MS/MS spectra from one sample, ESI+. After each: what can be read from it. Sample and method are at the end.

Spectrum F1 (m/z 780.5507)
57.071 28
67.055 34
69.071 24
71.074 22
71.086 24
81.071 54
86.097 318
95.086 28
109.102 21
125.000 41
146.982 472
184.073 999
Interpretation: Fragments: 184.073 C5H15NO4P+, 86.097 C5H12N+. A weak lead: PC 36:5, C44H78NO8P, [M+H]+. It comes off at 416 s.

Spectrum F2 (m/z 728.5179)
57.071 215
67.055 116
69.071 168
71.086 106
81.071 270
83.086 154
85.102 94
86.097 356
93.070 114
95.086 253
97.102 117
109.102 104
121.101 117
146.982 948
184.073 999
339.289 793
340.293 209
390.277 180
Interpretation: Fragments: 339.289 C21H39O3+, 146.982 C2H5NaO4P+, 86.097 C5H12N+, 81.071 C6H9+. Ion formula probably C38H76NNaO8P+. It comes off at 417 s.

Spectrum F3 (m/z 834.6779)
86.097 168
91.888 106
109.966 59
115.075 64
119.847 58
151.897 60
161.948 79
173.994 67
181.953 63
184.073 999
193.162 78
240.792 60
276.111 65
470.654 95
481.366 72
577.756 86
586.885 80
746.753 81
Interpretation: By mass alone: 115.075 C6H11O2+, 86.097 C5H12N+. Formula: undetermined. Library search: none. It comes off at 442 s.

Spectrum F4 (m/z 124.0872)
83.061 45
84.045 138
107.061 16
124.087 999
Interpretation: Precursor loses NH3 to 107.061. The ion is C6H10N3+. It comes off at 423 s.

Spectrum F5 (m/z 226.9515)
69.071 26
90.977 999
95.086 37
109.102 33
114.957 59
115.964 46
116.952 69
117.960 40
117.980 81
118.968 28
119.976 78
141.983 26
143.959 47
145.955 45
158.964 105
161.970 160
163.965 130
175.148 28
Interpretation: Reads as inorganic or metal-containing ion. It comes off at 415 s.

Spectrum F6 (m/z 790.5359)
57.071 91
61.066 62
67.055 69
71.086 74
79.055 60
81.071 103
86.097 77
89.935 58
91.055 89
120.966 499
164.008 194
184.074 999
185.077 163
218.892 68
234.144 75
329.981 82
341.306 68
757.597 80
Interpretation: Peaks explained: 164.008 C2H8NNaO4P+, 81.071 C6H9+, 57.071 C4H9+. Ion formula probably C43H78NNaO8P+. It comes off at 441 s.

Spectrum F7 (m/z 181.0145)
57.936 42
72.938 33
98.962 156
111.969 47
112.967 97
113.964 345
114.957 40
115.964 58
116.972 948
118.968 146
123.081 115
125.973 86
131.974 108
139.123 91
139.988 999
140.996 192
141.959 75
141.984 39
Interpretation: Reads as inorganic or metal-containing ion. It comes off at 437 s.

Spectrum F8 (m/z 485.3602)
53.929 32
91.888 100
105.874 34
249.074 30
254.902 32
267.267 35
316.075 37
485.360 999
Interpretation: The ion is C29H50NaO4+. Another ion of the same compound would help confirm this. It comes off at 430 s.

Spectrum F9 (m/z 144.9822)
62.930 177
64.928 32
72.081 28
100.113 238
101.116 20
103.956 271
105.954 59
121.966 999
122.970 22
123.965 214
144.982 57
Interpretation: Reads as inorganic or metal-containing ion. It comes off at 425 s.

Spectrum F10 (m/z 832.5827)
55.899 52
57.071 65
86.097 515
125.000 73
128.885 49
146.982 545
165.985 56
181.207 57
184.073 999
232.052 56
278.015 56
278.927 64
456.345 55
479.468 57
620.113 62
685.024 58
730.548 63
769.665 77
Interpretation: Fragment formulas: 146.982 C2H5NaO4P+, 86.097 C5H12N+, 57.071 C4H9+. Ion formula probably C46H84NNaO8P+. It comes off at 431 s.

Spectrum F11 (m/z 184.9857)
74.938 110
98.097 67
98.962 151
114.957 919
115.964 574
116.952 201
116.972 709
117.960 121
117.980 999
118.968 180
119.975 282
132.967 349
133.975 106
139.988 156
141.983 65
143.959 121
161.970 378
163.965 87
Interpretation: Reads as inorganic or metal-containing ion. A better scan would help confirm this. It comes off at 425 s.

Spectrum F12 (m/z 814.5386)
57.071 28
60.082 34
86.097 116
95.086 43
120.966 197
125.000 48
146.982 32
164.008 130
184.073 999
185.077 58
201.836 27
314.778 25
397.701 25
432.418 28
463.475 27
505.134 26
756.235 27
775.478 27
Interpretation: Ion formula probably C45H78NNaO8P+. Another ion of the same compound would help confirm this. It comes off at 420 s.

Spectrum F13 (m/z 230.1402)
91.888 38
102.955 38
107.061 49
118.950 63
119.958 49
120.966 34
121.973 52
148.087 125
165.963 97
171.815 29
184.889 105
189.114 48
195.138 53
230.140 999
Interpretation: The ion is C12H16N5+. A better scan would help confirm this. It comes off at 428 s.

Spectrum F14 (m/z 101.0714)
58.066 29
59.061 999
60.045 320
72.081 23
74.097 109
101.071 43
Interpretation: Precursor loses C2H2O to 59.061. Ion formula probably C4H9N2O+. It comes off at 408 s.

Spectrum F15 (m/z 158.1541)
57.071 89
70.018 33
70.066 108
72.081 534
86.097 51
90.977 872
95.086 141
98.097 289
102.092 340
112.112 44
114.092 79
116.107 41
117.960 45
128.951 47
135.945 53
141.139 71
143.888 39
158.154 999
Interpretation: Precursor loses C4H8 to 102.092. Fragment formulas: 102.092 C5H12NO+, 72.081 C4H10N+. C9H20NO+; most likely C9H19NO as [M+H]+. No structure assigned. It comes off at 412 s.

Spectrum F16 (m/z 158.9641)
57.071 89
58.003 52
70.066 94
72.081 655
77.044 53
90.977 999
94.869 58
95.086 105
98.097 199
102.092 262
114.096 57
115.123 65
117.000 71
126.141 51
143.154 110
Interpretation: Reads as inorganic or metal-containing ion. A better scan would help confirm this. It comes off at 421 s.

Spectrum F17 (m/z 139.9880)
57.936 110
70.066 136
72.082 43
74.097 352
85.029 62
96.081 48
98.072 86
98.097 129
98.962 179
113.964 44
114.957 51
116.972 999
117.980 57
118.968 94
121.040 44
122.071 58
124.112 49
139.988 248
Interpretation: Reads as inorganic or metal-containing ion. It comes off at 433 s.

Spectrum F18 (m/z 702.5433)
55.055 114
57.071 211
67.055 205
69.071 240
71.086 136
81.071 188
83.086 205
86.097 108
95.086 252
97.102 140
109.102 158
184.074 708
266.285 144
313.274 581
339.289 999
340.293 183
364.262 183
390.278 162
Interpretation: Fragment formulas: 313.274 C19H37O3+, 184.074 C5H15NO4P+, 95.086 C7H11+, 69.071 C5H9+, 67.055 C5H7+, 57.071 C4H9+. The ion is C39H77NO7P+. Likely class: Glycerophospholipids. It comes off at 409 s.

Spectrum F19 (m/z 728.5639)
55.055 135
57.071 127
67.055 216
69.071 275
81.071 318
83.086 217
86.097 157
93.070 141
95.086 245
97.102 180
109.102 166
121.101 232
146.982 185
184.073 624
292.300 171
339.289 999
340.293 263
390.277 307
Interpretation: By mass alone: 121.101 C9H13+, 95.086 C7H11+, 81.071 C6H9+. Formula: undetermined. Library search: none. It comes off at 424 s.

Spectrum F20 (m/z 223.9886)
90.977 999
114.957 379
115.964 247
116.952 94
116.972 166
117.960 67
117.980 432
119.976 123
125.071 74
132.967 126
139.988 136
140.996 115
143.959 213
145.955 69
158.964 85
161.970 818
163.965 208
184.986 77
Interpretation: Reads as inorganic or metal-containing ion. It comes off at 431 s.

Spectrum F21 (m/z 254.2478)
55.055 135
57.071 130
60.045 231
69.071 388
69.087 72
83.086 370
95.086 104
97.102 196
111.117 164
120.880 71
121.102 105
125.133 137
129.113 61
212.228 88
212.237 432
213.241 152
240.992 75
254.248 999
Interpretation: Precursor loses C2H2O to 212.237. Assigned ions: 212.237 C14H30N+, 83.086 C6H11+, 69.071 C5H9+. C16H32NO+; most likely C16H31NO as [M+H]+. No structure assigned. It comes off at 421 s.

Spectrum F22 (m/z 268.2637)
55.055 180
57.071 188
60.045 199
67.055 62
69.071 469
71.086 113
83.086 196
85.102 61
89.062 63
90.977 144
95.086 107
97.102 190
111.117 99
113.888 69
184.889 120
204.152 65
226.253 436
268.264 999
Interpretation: Precursor loses C2H2O to 226.253. Main product ions: 226.253 C15H32N+, 69.071 C5H9+, 60.045 C2H6NO+. Ion formula probably C17H34NO+. It comes off at 427 s.

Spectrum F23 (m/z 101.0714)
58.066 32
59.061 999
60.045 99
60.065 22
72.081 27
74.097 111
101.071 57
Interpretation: Precursor loses C2H2O to 59.061. Main product ions: 60.045 C2H6NO+, 59.061 C2H7N2+. C4H9N2O+; most likely C4H8N2O as [M+H]+. No structure assigned. It comes off at 433 s.
Candidates for C4H8N2O [M+H]+, with the chance of each: N-(1-aminoethylidene)acetamide, CC(=O)N=C(C)N 0.20; N-(methyliminomethyl)acetamide, CN=CNC(C)=O 0.05; something else 0.75

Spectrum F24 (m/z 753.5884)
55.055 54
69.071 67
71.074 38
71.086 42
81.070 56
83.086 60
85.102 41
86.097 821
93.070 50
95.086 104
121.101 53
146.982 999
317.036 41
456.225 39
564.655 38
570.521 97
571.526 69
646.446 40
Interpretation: Assigned ions: 146.982 C2H5NaO4P+, 95.086 C7H11+, 86.097 C5H12N+. A weak lead: SM 36:1;O2, C41H83N2O6P, [M+Na]+. It comes off at 433 s.

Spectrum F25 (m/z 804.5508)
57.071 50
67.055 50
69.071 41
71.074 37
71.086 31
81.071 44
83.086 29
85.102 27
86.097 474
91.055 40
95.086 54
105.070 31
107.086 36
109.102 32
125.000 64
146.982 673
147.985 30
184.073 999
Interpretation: Peaks explained: 146.982 C2H5NaO4P+, 95.086 C7H11+, 86.097 C5H12N+, 81.071 C6H9+, 67.055 C5H7+, 57.071 C4H9+. Ion formula probably C44H80NNaO8P+. Likely class: Glycerophospholipids. It comes off at 417 s.

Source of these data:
Sample origin: Homo sapiens
Acquired on: Q Exactive
Study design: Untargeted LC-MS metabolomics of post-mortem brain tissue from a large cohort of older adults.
Material: brain tissue
Dataset: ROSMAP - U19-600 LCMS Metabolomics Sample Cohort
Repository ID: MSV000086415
